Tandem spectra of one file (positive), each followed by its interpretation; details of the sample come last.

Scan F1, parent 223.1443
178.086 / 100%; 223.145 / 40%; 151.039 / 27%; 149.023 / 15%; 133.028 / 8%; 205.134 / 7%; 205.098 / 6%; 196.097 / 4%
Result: Precursor loses C2H7N to 178.086. Assigned ions: 205.134 C12H17N2O+, 178.086 C10H12NO2+. Tentative composition C12H19N2O2+. Confidence 0.84. Observed at 2.2 min.

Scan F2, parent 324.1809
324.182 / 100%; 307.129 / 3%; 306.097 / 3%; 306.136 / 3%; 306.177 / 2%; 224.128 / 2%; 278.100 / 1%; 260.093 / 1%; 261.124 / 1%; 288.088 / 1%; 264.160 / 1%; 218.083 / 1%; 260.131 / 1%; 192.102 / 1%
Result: Precursor loses C2H4O2 to 264.160. Tentative composition C17H26NO5+. This scan alone may not settle the call. Observed at 2.3 min.

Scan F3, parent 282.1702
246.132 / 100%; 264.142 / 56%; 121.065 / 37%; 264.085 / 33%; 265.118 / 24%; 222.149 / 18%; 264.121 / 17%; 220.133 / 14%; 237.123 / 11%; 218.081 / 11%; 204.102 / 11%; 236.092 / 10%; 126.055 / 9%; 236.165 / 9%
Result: Precursor loses C2H4O2 to 222.149. By mass alone: 126.055 C6H8NO2+, 121.065 C8H9O+. Formula: undetermined. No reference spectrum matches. Observed at 2.2 min.

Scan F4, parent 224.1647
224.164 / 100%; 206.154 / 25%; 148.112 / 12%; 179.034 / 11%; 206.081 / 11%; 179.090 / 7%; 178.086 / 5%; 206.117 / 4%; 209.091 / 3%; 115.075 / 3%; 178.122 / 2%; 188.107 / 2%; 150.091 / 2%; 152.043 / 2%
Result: Precursor loses H2O to 206.154. Main product ions: 206.154 C13H20NO+, 148.112 C10H14N+. Ion C13H22NO2+, likely [M+H]+ of C13H21NO2; structure open. Observed at 2.2 min.

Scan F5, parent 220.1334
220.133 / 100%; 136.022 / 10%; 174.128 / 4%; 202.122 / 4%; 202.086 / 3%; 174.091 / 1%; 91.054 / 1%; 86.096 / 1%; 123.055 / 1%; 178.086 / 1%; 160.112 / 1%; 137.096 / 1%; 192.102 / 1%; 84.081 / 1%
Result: Precursor loses H2O to 202.122, CH2O2 to 174.128, C2H6O to 174.091. Assigned ions: 202.122 C13H16NO+, 178.086 C10H12NO2+, 174.128 C12H16N+, 174.091 C11H12NO+, 91.054 C7H7+, 86.096 C5H12N+. Ion C13H18NO2+, likely [M+H]+ of C13H17NO2; structure open. Observed at 2.3 min.

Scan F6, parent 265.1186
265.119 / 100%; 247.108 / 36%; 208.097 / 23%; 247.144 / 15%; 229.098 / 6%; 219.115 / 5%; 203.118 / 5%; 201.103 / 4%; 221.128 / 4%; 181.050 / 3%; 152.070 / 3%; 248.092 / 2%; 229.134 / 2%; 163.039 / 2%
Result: Precursor loses H2O to 247.108, 2 H2O to 229.098, CH2O2 + H2O to 201.103. Peaks explained: 247.108 C13H15N2O3+, 229.098 C13H13N2O2+, 208.097 C11H14NO3+, 203.118 C12H15N2O+. Tentative composition C13H17N2O4+. Confidence 0.77. Observed at 2.4 min.

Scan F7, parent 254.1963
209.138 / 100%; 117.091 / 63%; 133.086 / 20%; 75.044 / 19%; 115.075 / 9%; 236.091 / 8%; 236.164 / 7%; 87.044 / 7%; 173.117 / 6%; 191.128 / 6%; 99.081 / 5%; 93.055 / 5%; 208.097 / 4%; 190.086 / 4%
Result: Precursor loses C2H7N to 209.138. Assigned ions: 209.138 C9H21O5+, 133.086 C6H13O3+, 117.091 C6H13O2+, 115.075 C6H11O2+, 87.044 C4H7O2+, 75.044 C3H7O2+. Ion C11H28NO5+, likely [M+NH4]+ of C11H24O5; structure open. Confidence 0.84. Observed at 2.5 min.

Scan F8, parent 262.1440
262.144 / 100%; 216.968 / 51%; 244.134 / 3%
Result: Ion formula C15H20NO3+; adduct and structure open. This scan alone may not settle the call. Observed at 2.2 min.

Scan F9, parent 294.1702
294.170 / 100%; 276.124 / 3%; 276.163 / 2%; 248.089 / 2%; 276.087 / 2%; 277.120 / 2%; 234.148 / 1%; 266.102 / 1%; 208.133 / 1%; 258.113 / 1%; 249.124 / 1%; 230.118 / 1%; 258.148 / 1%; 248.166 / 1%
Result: Precursor loses 2 H2O to 258.148, C2H4O2 to 234.148. Ion formula C16H24NO4+; adduct and structure open. This scan alone may not settle the call. Confidence 0.98. Observed at 2.4 min.

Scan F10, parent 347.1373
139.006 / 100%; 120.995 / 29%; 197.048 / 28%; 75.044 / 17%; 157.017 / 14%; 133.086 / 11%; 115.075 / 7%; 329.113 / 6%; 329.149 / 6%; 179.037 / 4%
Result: By mass alone: 115.075 C6H11O2+, 75.044 C3H7O2+. Ranked ion formulas (unconfirmed): C14H24N2O6P+ (score 0.28, explains 83%). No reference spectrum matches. Observed at 2.2 min.

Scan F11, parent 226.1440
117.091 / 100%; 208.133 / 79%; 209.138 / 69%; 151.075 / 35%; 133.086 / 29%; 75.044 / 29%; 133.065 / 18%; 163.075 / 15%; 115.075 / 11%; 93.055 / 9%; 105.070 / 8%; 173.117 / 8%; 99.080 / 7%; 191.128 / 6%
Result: Precursor loses H2O to 208.133. Fragment formulas: 208.133 C12H18NO2+, 151.075 C9H11O2+, 117.091 C6H13O2+, 75.044 C3H7O2+. Ion C12H20NO3+, likely [M+H]+ of C12H19NO3; structure open. Confidence 0.74. Observed at 2.4 min.

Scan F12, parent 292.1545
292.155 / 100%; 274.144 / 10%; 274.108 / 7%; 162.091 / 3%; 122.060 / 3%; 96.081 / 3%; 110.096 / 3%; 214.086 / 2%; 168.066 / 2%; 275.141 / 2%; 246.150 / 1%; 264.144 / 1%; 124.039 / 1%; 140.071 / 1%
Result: Precursor loses H2O to 274.144. Ion C16H22NO4+, likely [M+H]+ of C16H21NO4; structure open. Confidence 0.79. Observed at 2.3 min.

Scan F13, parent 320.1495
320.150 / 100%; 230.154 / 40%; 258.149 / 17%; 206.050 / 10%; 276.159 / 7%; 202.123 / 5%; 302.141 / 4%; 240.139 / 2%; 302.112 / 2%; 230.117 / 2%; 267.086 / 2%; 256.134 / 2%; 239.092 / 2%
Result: Precursor loses CO2 to 276.159. Main product ions: 276.159 C16H22NO3+, 258.149 C16H20NO2+, 240.139 C16H18NO+, 230.154 C15H20NO+, 230.117 C14H16NO2+, 202.123 C13H16NO+. Ion C17H22NO5+, likely [M+H]+ of C17H21NO5; structure open. Confidence 0.70. Observed at 2.4 min.

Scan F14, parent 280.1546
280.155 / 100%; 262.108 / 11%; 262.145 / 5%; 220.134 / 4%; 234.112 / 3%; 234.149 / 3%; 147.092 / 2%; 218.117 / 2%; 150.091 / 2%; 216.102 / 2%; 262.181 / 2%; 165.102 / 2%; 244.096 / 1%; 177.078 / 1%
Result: Precursor loses H2O to 262.145, CH2O2 to 234.149, C2H6O to 234.112, C2H4O2 to 220.134. Peaks explained: 262.145 C15H20NO3+, 234.112 C13H16NO3+, 220.134 C13H18NO2+. Tentative composition C15H22NO4+. Confidence 0.80. Observed at 2.2 min.

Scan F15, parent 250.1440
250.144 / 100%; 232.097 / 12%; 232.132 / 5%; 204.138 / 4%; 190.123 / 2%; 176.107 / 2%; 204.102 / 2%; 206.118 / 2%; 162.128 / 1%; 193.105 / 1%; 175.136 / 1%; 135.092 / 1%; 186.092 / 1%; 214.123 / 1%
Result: Precursor loses H2O to 232.132, CH2O2 to 204.138, C2H6O to 204.102, C2H4O2 to 190.123. Ion formula C14H20NO3+; adduct and structure open. Confidence 1.00. Observed at 2.3 min.

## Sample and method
Source given for the study: environmental samples
Acquired on: Q Exactive
Preparation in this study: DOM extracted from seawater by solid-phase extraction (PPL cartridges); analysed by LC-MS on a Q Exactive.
Sample metadata: setting: coral reef; material: coral reef seawater dissolved organic matter; extract: solid-phase extraction (PPL); method: Q Exactive LC-MS
Data set: DOM - Curacao Coral Reef
